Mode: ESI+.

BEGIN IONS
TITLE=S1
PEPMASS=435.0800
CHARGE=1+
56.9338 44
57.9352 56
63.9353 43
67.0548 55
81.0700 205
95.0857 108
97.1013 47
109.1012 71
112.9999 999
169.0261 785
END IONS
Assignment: Fragments with one fitting formula: 109.1012 C8H13+, 95.0857 C7H11+, 81.0700 C6H9+, 67.0548 C5H7+. Candidate ion formulas, none certain: C20H16N2NaO8+ (84% of fragment height); C16H20ClN2O10+ (84% of fragment height). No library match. Retention time: 448 s.

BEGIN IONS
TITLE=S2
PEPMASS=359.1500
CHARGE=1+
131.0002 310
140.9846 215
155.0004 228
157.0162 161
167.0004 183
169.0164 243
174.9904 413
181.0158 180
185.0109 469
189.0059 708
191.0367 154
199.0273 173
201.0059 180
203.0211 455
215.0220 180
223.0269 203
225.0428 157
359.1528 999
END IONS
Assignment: Likely metal adduct ion. Retention time: 445 s.

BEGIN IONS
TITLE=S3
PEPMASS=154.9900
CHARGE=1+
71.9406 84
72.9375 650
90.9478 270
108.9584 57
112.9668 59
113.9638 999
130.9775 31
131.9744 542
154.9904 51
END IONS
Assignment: Likely inorganic or metal-containing ion. Retention time: 453 s.

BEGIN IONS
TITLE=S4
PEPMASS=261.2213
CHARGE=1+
67.0546 124 C5H7+
79.0545 159 C6H7+
81.0699 222 C6H9+
93.0700 237 C7H9+
95.0857 263 C7H11+
107.0859 304 C8H11+
109.1013 169 C8H13+
121.1013 291 C9H13+
133.1015 126 C10H13+
135.1170 376 C10H15+
145.1013 148 C11H13+
147.1171 157 C11H15+
149.1325 168 C11H17+
159.1170 134 C12H15+
161.1331 148 C12H17+
163.1481 137 C12H19+ (loss of C6H10O)
243.2110 594 C18H27+ (loss of H2O)
261.2216 999 precursor
END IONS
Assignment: Tentatively the lipid FA 18:3 (C18H30O2, [M+H-H2O]+). Retention time: 446 s.

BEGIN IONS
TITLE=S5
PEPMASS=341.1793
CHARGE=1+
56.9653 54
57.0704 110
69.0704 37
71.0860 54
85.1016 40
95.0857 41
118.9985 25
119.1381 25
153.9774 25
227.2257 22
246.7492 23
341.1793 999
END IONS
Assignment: Fragments with one fitting formula: 95.0857 C7H11+, 85.1016 C6H13+, 71.0860 C5H11+, 69.0704 C5H9+, 57.0704 C4H9+. No confident formula. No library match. Retention time: 445 s.

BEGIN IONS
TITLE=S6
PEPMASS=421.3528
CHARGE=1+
57.0705 50 C4H9+
71.0860 63 C5H11+
81.0703 53 C6H9+
89.0599 999
104.1297 47
107.0704 50 C4H11O3+
111.0343 50
114.8571 49
133.0861 693
155.0104 160
165.0914 251 C10H13O2+
177.1132 66
195.1231 255 C8H19O5+
205.1223 59
227.8698 51
239.1499 103 C10H23O6+
388.7011 42
END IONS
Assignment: Tentative composition C23H49O6+. Retention time: 443 s.
Candidates for C23H48O6 [M+H]+, with the chance of each: 2-[2-[2-[2-(2-tridecoxyethoxy)ethoxy]ethoxy]ethoxy]ethanol, CCCCCCCCCCCCCOCCOCCOCCOCCOCCO 0.46; other 0.54

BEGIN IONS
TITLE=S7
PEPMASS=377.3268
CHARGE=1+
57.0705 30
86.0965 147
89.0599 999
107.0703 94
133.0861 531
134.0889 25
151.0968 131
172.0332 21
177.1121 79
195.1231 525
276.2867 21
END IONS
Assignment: Fragments with one fitting formula: 151.0968 C6H15O4+, 133.0861 C6H13O3+, 107.0703 C4H11O3+, 89.0599 C4H9O2+, 86.0965 C5H12N+. Possible markers: 133.0861 (polyethylene glycol unit), 89.0599 (polyethylene glycol unit). No confident formula. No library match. Retention time: 443 s.

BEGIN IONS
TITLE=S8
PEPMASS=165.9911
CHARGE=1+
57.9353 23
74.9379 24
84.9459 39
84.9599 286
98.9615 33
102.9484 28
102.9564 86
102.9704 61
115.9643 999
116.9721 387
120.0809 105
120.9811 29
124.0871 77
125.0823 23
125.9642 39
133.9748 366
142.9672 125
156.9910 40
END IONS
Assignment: Likely inorganic or metal-containing ion. Retention time: 453 s.

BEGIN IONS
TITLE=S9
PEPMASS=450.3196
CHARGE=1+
137.8527 62
198.9048 70
231.2690 68
302.1372 71
360.3249 388 C22H43NNaO+ (loss of C2H2O4)
450.3183 999 precursor
END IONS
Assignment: Tentative composition C24H45NNaO5+. A better scan would help confirm this. Retention time: 448 s.

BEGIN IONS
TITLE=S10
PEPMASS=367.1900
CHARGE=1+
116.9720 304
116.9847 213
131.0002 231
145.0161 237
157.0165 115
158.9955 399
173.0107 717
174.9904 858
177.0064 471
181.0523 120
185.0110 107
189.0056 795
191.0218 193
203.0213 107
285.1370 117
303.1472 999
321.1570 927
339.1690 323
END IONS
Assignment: No confident formula. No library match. Retention time: 450 s.

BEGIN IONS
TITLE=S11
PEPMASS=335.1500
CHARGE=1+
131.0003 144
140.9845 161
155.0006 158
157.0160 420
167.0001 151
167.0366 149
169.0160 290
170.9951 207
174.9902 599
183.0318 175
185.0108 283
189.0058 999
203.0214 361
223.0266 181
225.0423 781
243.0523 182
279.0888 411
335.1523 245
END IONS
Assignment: Likely nickel adduct ion: NiC16H27N3O+. Retention time: 447 s.

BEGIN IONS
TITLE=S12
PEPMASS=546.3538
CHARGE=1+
85.1013 29
86.0968 162 C5H12N+
86.1015 20
96.0895 23
104.1072 999 C5H14NO+
122.9885 21
146.9817 160 C2H5NaO4P+
184.0726 32
218.1199 25
301.9920 26
341.3066 91 C21H41O3+
487.2812 341 C23H45NaO7P+ (loss of C3H9N)
488.2860 26
510.7803 25
546.3528 43 precursor
END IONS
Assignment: Ion C26H54NNaO7P+, likely [M+Na]+ of C26H54NO7P; structure open. Retention time: 447 s.

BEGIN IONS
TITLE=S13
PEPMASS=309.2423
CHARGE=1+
55.0547 93 C4H7+
67.0546 241 C5H7+
71.0860 639 C5H11+
79.0545 248 C6H7+
81.0700 503 C6H9+
93.0699 404 C7H9+
95.0857 239 C7H11+
99.0805 611 C6H11O+
107.0853 305 C8H11+
109.1013 93 C8H13+
119.0856 93 C9H11+
121.1010 401 C9H13+
133.1011 90 C10H13+
135.1170 476 C10H15+
151.1122 255 C10H15O+
161.1329 94 C12H17+
179.1434 999 C12H19O+
277.2160 500 C18H29O2+ (loss of CH4O)
END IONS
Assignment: Tentatively the lipid FA 18:3;O methyl ester (C19H32O3, [M+H]+). Retention time: 448 s.

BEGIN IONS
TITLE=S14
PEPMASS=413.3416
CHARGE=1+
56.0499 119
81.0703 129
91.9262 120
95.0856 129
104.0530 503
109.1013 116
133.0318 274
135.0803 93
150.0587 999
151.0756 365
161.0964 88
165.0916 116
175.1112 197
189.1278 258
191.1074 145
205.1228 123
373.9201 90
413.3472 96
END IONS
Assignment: Tentative composition C28H45O2+. A better scan would help confirm this. Much of the strong signal is not assigned to this ion. Retention time: 452 s.

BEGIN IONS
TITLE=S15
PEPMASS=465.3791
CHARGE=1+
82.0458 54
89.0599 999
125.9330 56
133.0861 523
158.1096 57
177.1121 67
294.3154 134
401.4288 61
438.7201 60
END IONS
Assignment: Ion C25H53O7+, likely [M+H]+ of C25H52O7; structure open. Class: Organooxygen compounds. Retention time: 442 s.
Candidates for C25H52O7 [M+H]+, with the chance of each: CCCCCCCCCCCCCOCCOCCOCCOCCOCCOCCO 0.51; CC(C)CCCCCCCCCCOCCOCCOCCOCCOCCOCCO 0.04; other 0.45

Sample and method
Species: Mus musculus
MS platform: Q Exactive
Sample metadata: method: reverse phase C18, positive ESI, Q Exactive; extract: methanol-water (1:1); material: colon
Dataset: ABX 3D Mouse Plates 1-16
Tags: 3DMouse
